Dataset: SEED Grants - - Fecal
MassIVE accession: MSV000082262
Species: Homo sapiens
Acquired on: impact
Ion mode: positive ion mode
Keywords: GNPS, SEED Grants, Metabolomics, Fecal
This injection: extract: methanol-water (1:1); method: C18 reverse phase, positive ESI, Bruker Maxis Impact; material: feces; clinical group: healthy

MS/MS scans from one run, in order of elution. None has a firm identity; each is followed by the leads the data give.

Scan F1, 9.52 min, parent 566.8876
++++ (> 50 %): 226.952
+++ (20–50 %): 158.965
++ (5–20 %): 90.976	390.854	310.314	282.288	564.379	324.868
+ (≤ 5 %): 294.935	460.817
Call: Reads as inorganic or metal-containing ion.

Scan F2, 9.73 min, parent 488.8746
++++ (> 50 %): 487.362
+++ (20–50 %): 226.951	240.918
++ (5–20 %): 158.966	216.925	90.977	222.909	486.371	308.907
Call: Reads as inorganic or metal-containing ion.

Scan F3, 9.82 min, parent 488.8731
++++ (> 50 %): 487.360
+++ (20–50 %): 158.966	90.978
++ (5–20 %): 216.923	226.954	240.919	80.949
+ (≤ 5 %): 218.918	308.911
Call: Reads as inorganic or metal-containing ion.

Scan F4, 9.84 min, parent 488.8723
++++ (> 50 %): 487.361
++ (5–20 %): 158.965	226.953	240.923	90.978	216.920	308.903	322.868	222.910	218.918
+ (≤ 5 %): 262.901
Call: Reads as inorganic or metal-containing ion.

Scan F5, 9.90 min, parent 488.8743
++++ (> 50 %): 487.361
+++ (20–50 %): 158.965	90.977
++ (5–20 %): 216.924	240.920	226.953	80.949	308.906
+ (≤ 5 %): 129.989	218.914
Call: Reads as inorganic or metal-containing ion.

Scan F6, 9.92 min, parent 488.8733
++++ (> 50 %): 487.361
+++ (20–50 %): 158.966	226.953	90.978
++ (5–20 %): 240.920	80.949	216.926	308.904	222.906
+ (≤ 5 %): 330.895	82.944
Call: Reads as inorganic or metal-containing ion.

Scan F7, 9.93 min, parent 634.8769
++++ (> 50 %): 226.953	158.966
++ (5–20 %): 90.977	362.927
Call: Reads as inorganic or metal-containing ion.

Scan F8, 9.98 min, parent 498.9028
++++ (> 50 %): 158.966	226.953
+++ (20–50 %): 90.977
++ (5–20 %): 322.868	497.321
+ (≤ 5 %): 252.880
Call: Reads as salt cluster ion (C7H3O10F6Na6+).

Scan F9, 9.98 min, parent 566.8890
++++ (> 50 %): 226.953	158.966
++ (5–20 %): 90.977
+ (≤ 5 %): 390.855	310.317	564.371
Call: Reads as inorganic or metal-containing ion.

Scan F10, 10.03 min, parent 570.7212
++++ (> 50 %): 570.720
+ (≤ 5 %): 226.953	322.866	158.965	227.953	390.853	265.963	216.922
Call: Reads as inorganic or metal-containing ion.

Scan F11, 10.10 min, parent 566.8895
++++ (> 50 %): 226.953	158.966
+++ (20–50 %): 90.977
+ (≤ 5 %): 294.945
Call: Reads as inorganic or metal-containing ion.

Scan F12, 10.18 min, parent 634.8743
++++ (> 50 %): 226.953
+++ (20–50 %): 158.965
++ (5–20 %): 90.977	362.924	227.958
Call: Reads as inorganic or metal-containing ion.

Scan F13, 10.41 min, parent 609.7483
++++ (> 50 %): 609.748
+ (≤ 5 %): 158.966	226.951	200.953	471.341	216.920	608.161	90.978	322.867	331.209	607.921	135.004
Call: Reads as inorganic or metal-containing ion. This scan alone may not settle the call.

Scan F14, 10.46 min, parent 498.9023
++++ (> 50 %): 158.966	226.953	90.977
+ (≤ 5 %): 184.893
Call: Reads as salt cluster ion (C7H3O10F6Na6+).

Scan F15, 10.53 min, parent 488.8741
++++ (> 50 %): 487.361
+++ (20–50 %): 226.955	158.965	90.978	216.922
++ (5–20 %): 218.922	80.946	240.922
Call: Reads as inorganic or metal-containing ion.

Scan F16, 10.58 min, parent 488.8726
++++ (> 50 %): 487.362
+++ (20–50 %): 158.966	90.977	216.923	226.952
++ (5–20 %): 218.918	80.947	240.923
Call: Reads as inorganic or metal-containing ion.

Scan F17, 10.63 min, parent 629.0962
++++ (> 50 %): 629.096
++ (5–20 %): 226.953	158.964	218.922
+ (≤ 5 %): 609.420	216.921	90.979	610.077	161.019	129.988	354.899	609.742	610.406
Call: Reads as inorganic or metal-containing ion.

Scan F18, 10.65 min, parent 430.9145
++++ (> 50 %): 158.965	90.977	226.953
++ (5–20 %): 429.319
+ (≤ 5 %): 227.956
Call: Reads as inorganic or metal-containing ion.

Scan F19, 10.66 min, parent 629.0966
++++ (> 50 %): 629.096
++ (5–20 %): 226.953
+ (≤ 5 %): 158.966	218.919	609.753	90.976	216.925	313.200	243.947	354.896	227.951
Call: Reads as inorganic or metal-containing ion.

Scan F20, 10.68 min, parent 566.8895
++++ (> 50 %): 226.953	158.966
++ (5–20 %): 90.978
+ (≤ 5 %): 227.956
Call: Reads as inorganic or metal-containing ion.

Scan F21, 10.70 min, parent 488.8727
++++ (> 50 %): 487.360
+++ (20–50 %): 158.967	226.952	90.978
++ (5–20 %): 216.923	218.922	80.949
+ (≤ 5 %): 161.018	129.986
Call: Reads as inorganic or metal-containing ion.

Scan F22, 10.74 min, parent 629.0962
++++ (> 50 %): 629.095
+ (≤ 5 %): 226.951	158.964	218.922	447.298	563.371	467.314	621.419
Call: Reads as inorganic or metal-containing ion.

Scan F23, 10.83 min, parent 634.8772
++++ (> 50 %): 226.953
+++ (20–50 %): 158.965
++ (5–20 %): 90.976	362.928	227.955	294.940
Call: Reads as inorganic or metal-containing ion.

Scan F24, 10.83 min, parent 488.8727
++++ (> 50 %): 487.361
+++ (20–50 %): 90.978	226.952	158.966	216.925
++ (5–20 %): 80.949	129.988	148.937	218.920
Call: Reads as inorganic or metal-containing ion.

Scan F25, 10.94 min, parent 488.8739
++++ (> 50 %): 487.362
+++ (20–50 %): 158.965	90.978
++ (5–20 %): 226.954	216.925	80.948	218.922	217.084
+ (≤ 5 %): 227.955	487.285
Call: Reads as inorganic or metal-containing ion.

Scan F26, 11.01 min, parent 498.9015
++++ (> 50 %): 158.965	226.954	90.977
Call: Reads as salt cluster ion (C7H3O10F6Na6+).

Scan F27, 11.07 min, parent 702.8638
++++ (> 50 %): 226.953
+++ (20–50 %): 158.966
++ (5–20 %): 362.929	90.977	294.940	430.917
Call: Reads as salt cluster ion (C7H14O21P2Na9+).

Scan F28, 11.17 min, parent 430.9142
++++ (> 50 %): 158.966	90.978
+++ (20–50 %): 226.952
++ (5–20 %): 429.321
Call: Reads as inorganic or metal-containing ion.

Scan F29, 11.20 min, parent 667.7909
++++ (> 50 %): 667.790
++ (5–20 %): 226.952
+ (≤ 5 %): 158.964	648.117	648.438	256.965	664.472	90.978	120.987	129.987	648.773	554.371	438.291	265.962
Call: Reads as inorganic or metal-containing ion. This scan alone may not settle the call.
